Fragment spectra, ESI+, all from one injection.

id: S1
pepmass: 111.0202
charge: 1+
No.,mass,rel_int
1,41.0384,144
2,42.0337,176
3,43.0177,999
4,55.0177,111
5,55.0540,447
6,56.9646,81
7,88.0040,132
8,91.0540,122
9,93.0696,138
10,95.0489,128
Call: Low-mass fragments fit 55.0177 C3H3O+, 43.0177 C2H3O+. Observed at 11.2 min. Energy setting: 35.

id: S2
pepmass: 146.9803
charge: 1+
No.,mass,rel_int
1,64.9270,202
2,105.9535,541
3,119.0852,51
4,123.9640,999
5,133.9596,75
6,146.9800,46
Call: Likely inorganic or metal-containing ion. (p = 0.80). Observed at 11.2 min. Energy setting: 20.

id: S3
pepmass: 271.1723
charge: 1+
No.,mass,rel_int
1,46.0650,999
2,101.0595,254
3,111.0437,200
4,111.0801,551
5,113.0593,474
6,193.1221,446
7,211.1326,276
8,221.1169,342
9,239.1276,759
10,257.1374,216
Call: Low-mass fragments fit 113.0593 C6H9O2+, 111.0801 C7H11O+, 111.0437 C6H7O2+, 101.0595 C5H9O2+, 46.0650 C2H8N+. Observed at 11.2 min. Energy setting: 20.

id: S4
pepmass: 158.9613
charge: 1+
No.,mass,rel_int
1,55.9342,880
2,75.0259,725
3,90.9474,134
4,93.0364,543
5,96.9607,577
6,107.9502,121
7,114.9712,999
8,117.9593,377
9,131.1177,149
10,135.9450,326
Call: Likely inorganic or metal-containing ion. (p = 0.80). Observed at 11.1 min. Energy setting: 20.

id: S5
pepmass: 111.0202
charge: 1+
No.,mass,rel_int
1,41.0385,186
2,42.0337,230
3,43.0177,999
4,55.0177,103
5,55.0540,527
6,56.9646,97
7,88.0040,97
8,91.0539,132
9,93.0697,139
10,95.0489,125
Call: Low-mass fragments fit 55.0177 C3H3O+, 43.0177 C2H3O+. The spectrum may be mixed. Observed at 11.1 min. Energy setting: 35.

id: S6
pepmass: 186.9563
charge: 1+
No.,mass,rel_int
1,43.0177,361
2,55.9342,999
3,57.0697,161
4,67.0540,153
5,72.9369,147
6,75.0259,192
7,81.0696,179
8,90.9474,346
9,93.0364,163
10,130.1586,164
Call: Likely iron adduct ion: FeC4H5NO4+. (p = 0.92). Observed at 11.2 min. Energy setting: 35.

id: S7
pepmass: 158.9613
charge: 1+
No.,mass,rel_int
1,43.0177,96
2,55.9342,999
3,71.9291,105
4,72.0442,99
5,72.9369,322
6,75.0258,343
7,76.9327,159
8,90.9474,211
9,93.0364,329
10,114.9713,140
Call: Likely iron adduct ion: FeC3H5NO3+. (p = 0.97). Observed at 11.1 min. Energy setting: 35.

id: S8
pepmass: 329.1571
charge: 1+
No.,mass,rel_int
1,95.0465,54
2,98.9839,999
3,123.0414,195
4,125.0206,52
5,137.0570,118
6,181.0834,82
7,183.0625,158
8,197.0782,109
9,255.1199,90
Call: Ranked ion formulas (unconfirmed): C14H26NaO7+ (score 0.25, explains 88%). Observed at 11.1 min. Energy setting: 35.

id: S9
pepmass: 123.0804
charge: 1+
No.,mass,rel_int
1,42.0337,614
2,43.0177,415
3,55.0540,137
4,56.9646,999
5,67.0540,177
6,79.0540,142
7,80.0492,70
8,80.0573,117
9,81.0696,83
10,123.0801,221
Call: Likely formula C8H10O ([M+H]+, ion C8H11O+). Some main peaks are unassigned, so the spectrum may be mixed. Observed at 11.2 min. Energy setting: 45.

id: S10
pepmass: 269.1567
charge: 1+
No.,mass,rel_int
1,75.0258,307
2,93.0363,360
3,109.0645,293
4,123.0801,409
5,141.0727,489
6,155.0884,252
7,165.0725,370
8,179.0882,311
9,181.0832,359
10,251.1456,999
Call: Mass differences fit H2O to 251.1456. Ranked ion formulas (unconfirmed): C15H25O2S+ (score 0.75, explains 89%). Assuming C15H25O2S+: main product ions: 251.1456 C15H23OS+, 179.0882 C11H15S+, 165.0725 C10H13S+, 155.0884 C9H15S+, 141.0727 C8H13S+, 123.0801 C8H11O+, 109.0645 C7H9O+, 93.0363 C3H9OS+, 75.0258 C3H7S+. Observed at 11.2 min. Energy setting: 20.

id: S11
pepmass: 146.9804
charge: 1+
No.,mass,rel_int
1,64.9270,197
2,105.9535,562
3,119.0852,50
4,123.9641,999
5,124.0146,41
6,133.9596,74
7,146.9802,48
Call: Likely inorganic or metal-containing ion. (p = 0.80). Observed at 11.1 min. Energy setting: 20.

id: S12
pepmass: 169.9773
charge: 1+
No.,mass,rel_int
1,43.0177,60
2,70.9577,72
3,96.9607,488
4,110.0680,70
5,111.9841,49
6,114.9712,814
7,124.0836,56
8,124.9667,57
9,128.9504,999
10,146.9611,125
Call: Likely inorganic or metal-containing ion. (p = 0.80). Observed at 11.1 min. Energy setting: 20.

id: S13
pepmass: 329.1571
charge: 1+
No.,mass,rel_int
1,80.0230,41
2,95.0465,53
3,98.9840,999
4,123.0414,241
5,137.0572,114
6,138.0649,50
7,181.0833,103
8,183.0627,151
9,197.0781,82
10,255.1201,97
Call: Ranked ion formulas (unconfirmed): C14H26NaO7+ (score 0.56, explains 92%). Top candidate: [M+Na]+ of C14H26O7. Assuming C14H26NaO7+: assigned ions: 255.1201 C11H20NaO5+, 197.0781 C8H14NaO4+, 183.0627 C7H12NaO4+, 181.0833 C8H14NaO3+, 137.0572 C6H10NaO2+, 123.0414 C5H8NaO2+, 95.0465 C4H8NaO+. Observed at 11.1 min. Energy setting: 35.

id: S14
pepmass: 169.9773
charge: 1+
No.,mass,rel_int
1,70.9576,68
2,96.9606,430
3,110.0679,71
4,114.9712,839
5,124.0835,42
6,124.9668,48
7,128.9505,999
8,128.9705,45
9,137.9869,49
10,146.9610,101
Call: Likely inorganic or metal-containing ion. (p = 0.80). Observed at 11.2 min. Energy setting: 20.

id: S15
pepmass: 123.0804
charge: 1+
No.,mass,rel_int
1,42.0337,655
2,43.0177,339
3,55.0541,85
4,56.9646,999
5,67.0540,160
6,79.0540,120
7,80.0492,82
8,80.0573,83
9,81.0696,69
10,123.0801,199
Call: Likely formula C8H10O ([M+H]+, ion C8H11O+). Some main peaks are unassigned, so the spectrum may be mixed. Observed at 11.1 min. Energy setting: 45.

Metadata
Species: Homo sapiens
Acquired on: Thermo Orbitrap Fusion Lumos Tribrid
Study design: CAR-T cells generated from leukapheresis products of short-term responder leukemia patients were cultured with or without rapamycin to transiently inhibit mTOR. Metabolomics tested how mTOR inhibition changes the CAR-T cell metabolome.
This injection: method: reversed-phase positive mode; material: CAR-T cells; health: leukemia, short-term responder to CD19 CAR T therapy; treatment: untreated control
Dataset: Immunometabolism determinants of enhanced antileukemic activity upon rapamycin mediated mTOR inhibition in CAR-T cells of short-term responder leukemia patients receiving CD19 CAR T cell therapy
